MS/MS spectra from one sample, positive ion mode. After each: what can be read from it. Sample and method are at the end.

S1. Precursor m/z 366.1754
strong (>30%): 276.1431 [C12H22NO6+] 366.1745 [C15H28NO9+ precursor]
medium (5-30%): 117.0540 [C5H9O3+] 277.1464
weak (<5%): 100.1115 144.1011 160.0962 186.1117
Identity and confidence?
Ion C15H28NO9+, likely [M+H]+ of C15H27NO9; structure open. It comes off at 192 s.
Structure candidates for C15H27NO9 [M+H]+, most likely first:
  COC(=O)COCCN(CCOCC(=O)OC)CCOCC(=O)OC: 0.30
  O=C(O)CCOCCN(CCOCCC(=O)O)CCOCCC(=O)O: 0.14
  2-[bis(2-ethoxycarbonyloxyethyl)amino]ethyl ethyl carbonate, CCOC(=O)OCCN(CCOC(=O)OCC)CCOC(=O)OCC: 0.04
  other: 0.52

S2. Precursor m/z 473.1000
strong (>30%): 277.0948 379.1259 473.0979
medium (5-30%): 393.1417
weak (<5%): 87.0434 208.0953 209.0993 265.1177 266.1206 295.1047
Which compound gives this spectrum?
Precursor loses SO3 to 393.1417. By mass alone: 87.0434 C4H7O2+. Formula: undetermined. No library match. It comes off at 196 s.

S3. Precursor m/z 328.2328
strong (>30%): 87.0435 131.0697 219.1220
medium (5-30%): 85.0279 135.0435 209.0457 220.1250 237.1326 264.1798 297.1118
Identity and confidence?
By mass alone: 87.0435 C4H7O2+, 85.0279 C4H5O2+. Formula: undetermined. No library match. It comes off at 199 s.

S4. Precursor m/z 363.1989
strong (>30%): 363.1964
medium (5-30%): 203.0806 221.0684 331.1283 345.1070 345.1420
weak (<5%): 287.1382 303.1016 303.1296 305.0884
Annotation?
Tentative composition C15H32NaO8+. This ion alone may not settle the call. It comes off at 205 s.

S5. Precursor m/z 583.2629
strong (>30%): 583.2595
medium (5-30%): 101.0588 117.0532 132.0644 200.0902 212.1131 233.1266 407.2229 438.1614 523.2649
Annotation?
By mass alone: 132.0644 C5H10NO3+, 101.0588 C5H9O2+. Formula: undetermined. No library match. It comes off at 213 s.

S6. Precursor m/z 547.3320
strong (>30%): 89.0590 [C4H9O2+ from *CCOCCO] 133.0852 [C6H13O3+ from *CCOCCOCCO]
medium (5-30%): 87.0434 [C4H7O2+] 107.0694 [C4H11O3+ from *OCCOCCO] 177.1113 [C8H17O4+ from *CCOCCOCCOCCO] 403.0921 404.0968
weak (<5%): 74.0960 130.0858 131.0697 [C6H11O3+]
Which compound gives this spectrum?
[M+H]+ of C24H50O13, probably dodecaethylene glycol, OCCOCCOCCOCCOCCOCCOCCOCCOCCOCCOCCOCCO. Likely class: Organooxygen compounds. It comes off at 223 s.
Structure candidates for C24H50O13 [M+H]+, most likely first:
  dodecaethylene glycol, OCCOCCOCCOCCOCCOCCOCCOCCOCCOCCOCCOCCO: 0.82
  other: 0.18

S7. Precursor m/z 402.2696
strong (>30%): 89.0591 [C4H9O2+] 103.0747 [C5H11O2+ from *CCOCCOC] 133.0852 [C6H13O3+] 147.1008 [C7H15O3+ from *CCOCCOCCOC]
medium (5-30%): 59.0486 [C3H7O+] 90.0622 104.0781 134.0879 177.1114 [C8H17O4+] 385.1732
What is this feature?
[M+NH4]+ of C17H36O9, probably COCCOCCOCCOCCOCCOCCOCCOCCO. Likely class: Organooxygen compounds. It comes off at 230 s.
Structure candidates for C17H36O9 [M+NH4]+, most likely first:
  COCCOCCOCCOCCOCCOCCOCCOCCO: 0.73
  other: 0.27

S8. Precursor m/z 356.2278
strong (>30%): 87.0435 [C4H7O2+] 131.0698 [C6H11O3+]
medium (5-30%): 89.0591 [C4H9O2+] 113.0592 [C6H9O2+] 133.0854 [C6H13O3+] 175.0960 [C8H15O4+] 219.1220 324.2013 356.2294 [C15H34NO8+ precursor]
weak (<5%): 88.0468
Best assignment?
Ion C15H34NO8+, likely [M+NH4]+ of C15H30O8; structure open. It comes off at 238 s.

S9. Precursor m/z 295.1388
strong (>30%): 117.0538 [C5H9O3+]
medium (5-30%): 59.0486 [C3H7O+] 101.0591 [C5H9O2+] 137.0449 263.1003 263.1444 295.1366 [C12H23O8+ precursor]
weak (<5%): 89.0590 103.0748 [C5H11O2+] 161.0802
Which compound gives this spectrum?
Ion C12H23O8+, likely [M+H]+ of C12H22O8; structure open. It comes off at 239 s.
Structure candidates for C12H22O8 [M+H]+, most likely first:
  COC(=O)COCCOCCOCCOCC(=O)OC: 0.18
  O=C(O)CCOCCOCCOCCOCCC(=O)O: 0.06
  COCC(=O)OCCOCCOCCOC(=O)COC: 0.03
  other: 0.73

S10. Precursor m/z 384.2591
strong (>30%): 117.0540 [C5H9O3+]
medium (5-30%): 118.0573 161.0802 [C7H13O4+] 299.1449 311.1451 353.1552
weak (<5%): 59.0493 103.0751 279.1183 312.1472
Annotation?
Tentative composition C17H38NO8+. It comes off at 255 s.

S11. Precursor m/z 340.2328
strong (>30%): 126.0908
medium (5-30%): 83.0850 [C6H11+] 99.0436 [C5H7O2+] 115.0746 [C6H11O2+] 212.1284 252.1123 308.1140 308.1483
weak (<5%): 268.1065 322.1999
Identity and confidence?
Tentative composition C15H34NO7+. This spectrum alone may not be enough to confirm it. It comes off at 275 s.

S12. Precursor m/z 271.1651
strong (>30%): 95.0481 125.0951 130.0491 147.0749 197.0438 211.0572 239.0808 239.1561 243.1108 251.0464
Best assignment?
Tentative composition C13H23N2O4+. It comes off at 275 s.

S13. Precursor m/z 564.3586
strong (>30%): 87.0435 [C4H7O2+] 89.0591 [C4H9O2+ from *CCOCCO] 113.0591 [C6H9O2+]
medium (5-30%): 117.0904 [C6H13O2+] 131.0696 [C6H11O3+] 133.0853 [C6H13O3+ from *CCOCCOCCO] 157.0852 [C8H13O3+] 177.1115 [C8H17O4+ from *CCOCCOCCOCCO]
weak (<5%): 73.0279 [C3H5O2+] 175.0958 [C8H15O4+]
Best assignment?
[M+NH4]+ of C24H50O13, probably dodecaethylene glycol, OCCOCCOCCOCCOCCOCCOCCOCCOCCOCCOCCOCCO. Likely class: Organooxygen compounds. It comes off at 277 s.
Structure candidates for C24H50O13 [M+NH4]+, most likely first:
  dodecaethylene glycol, OCCOCCOCCOCCOCCOCCOCCOCCOCCOCCOCCOCCO: 0.86
  other: 0.14

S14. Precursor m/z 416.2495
strong (>30%): 117.0540 [C5H9O3+]
medium (5-30%): 103.0747 [C5H11O2+] 161.0803 [C7H13O4+] 416.2491 [C17H38NO10+ precursor]
weak (<5%): 59.0489 87.0436 [C4H7O2+] 101.0589 143.0693 352.1932 398.1940
Which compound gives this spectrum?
Tentatively COC(=O)COCCOCCOCCOCCOCCOCCOCCO or a related isomer (C17H34O10, [M+NH4]+). Likely class: Carboxylic acids and derivatives. It comes off at 285 s.
Structure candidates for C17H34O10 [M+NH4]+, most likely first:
  COC(=O)COCCOCCOCCOCCOCCOCCOCCO: 0.39
  O=C(O)CCOCCOCCOCCOCCOCCOCCOCCO: 0.08
  other: 0.53

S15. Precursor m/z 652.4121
strong (>30%): 87.0435 [C4H7O2+] 89.0591 [C4H9O2+] 113.0591 [C6H9O2+] 133.0853 [C6H13O3+]
medium (5-30%): 73.0280 [C3H5O2+] 117.0901 [C6H13O2+] 131.0696 [C6H11O3+] 157.0851 [C8H13O3+] 177.1111 [C8H17O4+]
weak (<5%): 95.0485 [C6H7O+]
Which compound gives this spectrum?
[M+NH4]+ of C28H58O15; best candidate, uncertain: HO-PEG14-OH, OCCOCCOCCOCCOCCOCCOCCOCCOCCOCCOCCOCCOCCOCCO. Likely class: Organooxygen compounds. It comes off at 294 s.
Structure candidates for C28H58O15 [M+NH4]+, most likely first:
  HO-PEG14-OH, OCCOCCOCCOCCOCCOCCOCCOCCOCCOCCOCCOCCOCCOCCO: 0.69
  other: 0.31

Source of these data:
Source given for the study: environmental samples
Mass spectrometer: LTQ Orbitrap Elite
Sample: latitude and longitude as deposited: 32.55 N, 117.08 W; method: LC-MS/MS positive mode, LTQ Orbitrap Elite; material: seawater or river water; setting: river water (Tijuana River); extract: PPL solid-phase extraction; site: Tijuana River
Data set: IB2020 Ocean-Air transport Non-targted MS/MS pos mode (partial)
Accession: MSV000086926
